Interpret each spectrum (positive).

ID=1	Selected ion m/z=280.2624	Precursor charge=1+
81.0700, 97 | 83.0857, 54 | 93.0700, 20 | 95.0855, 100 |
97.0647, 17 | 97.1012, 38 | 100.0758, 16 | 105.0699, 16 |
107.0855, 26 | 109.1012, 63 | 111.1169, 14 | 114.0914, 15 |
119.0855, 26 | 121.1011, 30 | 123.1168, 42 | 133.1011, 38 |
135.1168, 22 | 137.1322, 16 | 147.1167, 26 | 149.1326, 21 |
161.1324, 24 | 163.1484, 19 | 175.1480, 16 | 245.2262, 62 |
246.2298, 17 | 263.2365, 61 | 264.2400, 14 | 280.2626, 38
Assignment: Low-mass fragments fit 163.1484 C12H19+, 149.1326 C11H17+, 137.1322 C10H17+, 135.1168 C10H15+, 123.1168 C9H15+, 121.1011 C9H13+, 114.0914 C6H12NO+, 111.1169 C8H15+, 109.1012 C8H13+, 107.0855 C8H11+, 100.0758 C5H10NO+, 97.1012 C7H13+, 97.0647 C6H9O+, 95.0855 C7H11+, 93.0700 C7H9+, 83.0857 C6H11+, 81.0700 C6H9+. No formula scored well. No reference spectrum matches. Retention 10.5 min.

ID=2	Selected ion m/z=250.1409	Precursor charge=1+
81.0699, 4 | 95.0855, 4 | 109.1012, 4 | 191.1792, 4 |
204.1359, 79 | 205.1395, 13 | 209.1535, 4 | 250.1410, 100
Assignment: Low-mass fragments fit 109.1012 C8H13+. No formula scored well. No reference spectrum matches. Retention 10.5 min.

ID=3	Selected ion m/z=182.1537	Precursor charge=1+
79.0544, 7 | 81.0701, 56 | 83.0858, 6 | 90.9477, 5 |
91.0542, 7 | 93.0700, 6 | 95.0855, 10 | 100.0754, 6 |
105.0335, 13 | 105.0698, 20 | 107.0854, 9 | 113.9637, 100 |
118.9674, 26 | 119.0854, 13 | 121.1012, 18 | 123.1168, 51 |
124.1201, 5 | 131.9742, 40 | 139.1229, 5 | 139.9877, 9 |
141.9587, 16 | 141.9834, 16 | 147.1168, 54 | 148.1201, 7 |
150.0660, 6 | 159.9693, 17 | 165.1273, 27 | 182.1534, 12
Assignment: Low-mass fragments fit 165.1273 C11H17O+, 139.1229 C8H15N2+, 123.1168 C9H15+, 121.1012 C9H13+, 107.0854 C8H11+, 95.0855 C7H11+, 93.0700 C7H9+, 83.0858 C6H11+, 81.0701 C6H9+, 79.0544 C6H7+. No formula scored well. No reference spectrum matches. Retention 10.5 min.

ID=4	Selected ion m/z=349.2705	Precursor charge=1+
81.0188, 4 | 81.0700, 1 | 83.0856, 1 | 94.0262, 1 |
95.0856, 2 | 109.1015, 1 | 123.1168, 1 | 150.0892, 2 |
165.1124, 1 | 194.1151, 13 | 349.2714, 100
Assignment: Low-mass fragments fit 123.1168 C9H15+, 109.1015 C8H13+, 95.0856 C7H11+, 83.0856 C6H11+, 81.0700 C6H9+. No formula scored well. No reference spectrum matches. Retention 10.5 min.

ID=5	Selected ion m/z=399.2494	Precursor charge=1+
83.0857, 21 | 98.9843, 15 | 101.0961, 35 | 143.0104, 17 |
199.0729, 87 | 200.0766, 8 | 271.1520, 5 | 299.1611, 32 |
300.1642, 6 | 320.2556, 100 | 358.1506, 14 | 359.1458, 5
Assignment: Low-mass fragments fit 101.0961 C6H13O+, 83.0857 C6H11+. No formula scored well. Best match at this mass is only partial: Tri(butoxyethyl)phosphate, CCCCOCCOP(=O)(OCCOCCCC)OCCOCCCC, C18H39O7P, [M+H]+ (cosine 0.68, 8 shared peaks). Retention 10.5 min.

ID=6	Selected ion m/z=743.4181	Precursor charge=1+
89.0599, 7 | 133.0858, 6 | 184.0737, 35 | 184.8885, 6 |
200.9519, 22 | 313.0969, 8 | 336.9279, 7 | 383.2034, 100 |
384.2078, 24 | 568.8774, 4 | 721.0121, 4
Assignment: Low-mass fragments fit 133.0858 C6H13O3+, 89.0599 C4H9O2+. No formula scored well. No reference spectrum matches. Retention 10.5 min.

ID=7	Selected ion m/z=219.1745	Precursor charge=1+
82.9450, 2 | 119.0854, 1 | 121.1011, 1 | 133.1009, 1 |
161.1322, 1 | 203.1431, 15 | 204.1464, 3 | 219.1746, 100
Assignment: Low-mass fragments fit 161.1322 C12H17+, 133.1009 C10H13+, 121.1011 C9H13+, 119.0854 C9H11+. No formula scored well. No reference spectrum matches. Retention 10.6 min.

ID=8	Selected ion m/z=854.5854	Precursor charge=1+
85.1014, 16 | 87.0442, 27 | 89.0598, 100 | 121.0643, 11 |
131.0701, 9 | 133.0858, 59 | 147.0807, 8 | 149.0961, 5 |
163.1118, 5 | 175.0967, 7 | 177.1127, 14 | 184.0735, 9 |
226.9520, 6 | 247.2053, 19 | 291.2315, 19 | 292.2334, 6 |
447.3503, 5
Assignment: Low-mass fragments fit 163.1118 C11H15O+, 149.0961 C10H13O+, 133.0858 C6H13O3+, 131.0701 C6H11O3+, 89.0598 C4H9O2+, 87.0442 C4H7O2+, 85.1014 C6H13+. Possible markers: 133.0858 (polyethylene glycol unit), 89.0598 (polyethylene glycol unit). No formula scored well. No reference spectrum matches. Retention 10.6 min.

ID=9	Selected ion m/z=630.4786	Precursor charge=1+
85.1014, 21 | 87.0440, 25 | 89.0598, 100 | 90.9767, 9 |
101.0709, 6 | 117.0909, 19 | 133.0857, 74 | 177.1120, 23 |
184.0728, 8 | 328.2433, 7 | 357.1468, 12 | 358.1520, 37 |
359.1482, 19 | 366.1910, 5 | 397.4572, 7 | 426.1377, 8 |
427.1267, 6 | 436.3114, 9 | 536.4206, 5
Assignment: Low-mass fragments fit 133.0857 C6H13O3+, 117.0909 C6H13O2+, 101.0709 C4H9N2O+, 89.0598 C4H9O2+, 87.0440 C4H7O2+, 85.1014 C6H13+. Possible markers: 133.0857 (polyethylene glycol unit), 89.0598 (polyethylene glycol unit). No formula scored well. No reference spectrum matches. Retention 10.6 min.

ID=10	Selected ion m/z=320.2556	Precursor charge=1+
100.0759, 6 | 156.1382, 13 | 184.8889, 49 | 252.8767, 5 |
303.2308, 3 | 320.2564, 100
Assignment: Low-mass fragments fit 156.1382 C9H18NO+, 100.0759 C5H10NO+. No formula scored well. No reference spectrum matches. Retention 10.6 min.

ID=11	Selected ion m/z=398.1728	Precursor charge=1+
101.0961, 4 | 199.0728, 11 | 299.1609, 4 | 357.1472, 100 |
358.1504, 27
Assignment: No formula scored well. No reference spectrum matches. Retention 10.6 min.

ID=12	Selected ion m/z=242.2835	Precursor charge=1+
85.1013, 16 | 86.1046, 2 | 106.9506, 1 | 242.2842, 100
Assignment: Low-mass fragments fit 85.1013 C6H13+. No formula scored well. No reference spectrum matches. Retention 10.6 min.

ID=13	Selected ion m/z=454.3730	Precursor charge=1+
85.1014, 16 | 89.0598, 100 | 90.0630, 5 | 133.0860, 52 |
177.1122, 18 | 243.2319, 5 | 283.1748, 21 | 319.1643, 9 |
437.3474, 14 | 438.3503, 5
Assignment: Low-mass fragments fit 133.0860 C6H13O3+, 89.0598 C4H9O2+, 85.1014 C6H13+. Possible markers: 133.0860 (polyethylene glycol unit), 89.0598 (polyethylene glycol unit). No formula scored well. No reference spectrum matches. Retention 10.6 min.

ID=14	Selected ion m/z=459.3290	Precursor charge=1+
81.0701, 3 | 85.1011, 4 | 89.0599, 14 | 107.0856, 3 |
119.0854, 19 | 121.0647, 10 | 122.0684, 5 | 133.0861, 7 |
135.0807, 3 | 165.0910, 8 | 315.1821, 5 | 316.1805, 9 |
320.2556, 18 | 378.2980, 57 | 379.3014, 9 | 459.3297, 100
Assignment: Low-mass fragments fit 135.0807 C9H11O+, 133.0861 C6H13O3+, 121.0647 C8H9O+, 119.0854 C9H11+, 89.0599 C4H9O2+, 85.1011 C6H13+. Possible markers: 89.0599 (polyethylene glycol unit). No formula scored well. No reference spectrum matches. Retention 10.6 min.

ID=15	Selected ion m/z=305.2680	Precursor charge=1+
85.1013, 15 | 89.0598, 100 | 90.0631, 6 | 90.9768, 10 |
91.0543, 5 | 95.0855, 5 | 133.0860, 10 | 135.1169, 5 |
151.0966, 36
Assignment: Low-mass fragments fit 151.0966 C6H15O4+, 133.0860 C6H13O3+, 91.0543 C7H7+, 89.0598 C4H9O2+, 85.1013 C6H13+. Possible markers: 89.0598 (polyethylene glycol unit). No formula scored well. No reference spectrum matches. Retention 10.7 min.

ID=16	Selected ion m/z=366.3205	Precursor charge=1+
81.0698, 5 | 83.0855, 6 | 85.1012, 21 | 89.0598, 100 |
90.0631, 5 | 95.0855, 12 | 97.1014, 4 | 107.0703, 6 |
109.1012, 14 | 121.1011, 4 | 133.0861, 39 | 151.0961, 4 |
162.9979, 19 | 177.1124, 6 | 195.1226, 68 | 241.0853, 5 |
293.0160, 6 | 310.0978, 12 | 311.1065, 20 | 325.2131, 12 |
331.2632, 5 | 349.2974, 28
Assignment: Low-mass fragments fit 133.0861 C6H13O3+, 109.1012 C8H13+, 107.0703 C4H11O3+, 95.0855 C7H11+, 89.0598 C4H9O2+, 85.1012 C6H13+, 83.0855 C6H11+, 81.0698 C6H9+. Possible markers: 133.0861 (polyethylene glycol unit), 89.0598 (polyethylene glycol unit). No formula scored well. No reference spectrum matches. Retention 10.7 min.

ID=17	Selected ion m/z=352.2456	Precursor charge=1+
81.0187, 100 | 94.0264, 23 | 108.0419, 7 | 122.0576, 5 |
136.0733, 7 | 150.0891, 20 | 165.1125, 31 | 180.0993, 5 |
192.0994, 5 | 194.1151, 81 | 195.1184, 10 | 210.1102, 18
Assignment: No formula scored well. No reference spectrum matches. Retention 10.7 min.

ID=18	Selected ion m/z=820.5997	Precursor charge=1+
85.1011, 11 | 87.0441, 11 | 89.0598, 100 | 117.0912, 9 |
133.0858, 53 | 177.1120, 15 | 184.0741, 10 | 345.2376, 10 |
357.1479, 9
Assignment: Low-mass fragments fit 133.0858 C6H13O3+, 117.0912 C6H13O2+, 89.0598 C4H9O2+, 87.0441 C4H7O2+, 85.1011 C6H13+. Possible markers: 133.0858 (polyethylene glycol unit), 89.0598 (polyethylene glycol unit). No formula scored well. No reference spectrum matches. Retention 10.7 min.

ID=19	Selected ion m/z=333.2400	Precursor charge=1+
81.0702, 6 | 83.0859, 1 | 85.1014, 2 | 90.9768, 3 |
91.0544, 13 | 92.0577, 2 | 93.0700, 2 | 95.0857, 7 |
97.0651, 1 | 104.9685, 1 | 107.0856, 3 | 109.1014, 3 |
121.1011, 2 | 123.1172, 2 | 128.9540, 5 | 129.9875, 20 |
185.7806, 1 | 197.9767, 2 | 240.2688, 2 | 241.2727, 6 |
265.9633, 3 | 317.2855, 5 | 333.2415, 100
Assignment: Low-mass fragments fit 123.1172 C9H15+, 121.1011 C9H13+, 109.1014 C8H13+, 107.0856 C8H11+, 97.0651 C6H9O+, 95.0857 C7H11+, 93.0700 C7H9+, 91.0544 C7H7+, 85.1014 C6H13+, 83.0859 C6H11+, 81.0702 C6H9+. Possible markers: 91.0544 (benzyl or tropylium). No formula scored well. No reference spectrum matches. Retention 10.8 min.

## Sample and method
Source given for the study: environmental samples
MS platform: Q Exactive
Preparation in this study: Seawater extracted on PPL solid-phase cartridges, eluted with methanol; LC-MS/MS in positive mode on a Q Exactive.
Extract: PPL solid-phase extraction
Material: seawater dissolved organic matter
Method: positive mode
Project: Marine DOM Hawaii K-Bay Survey
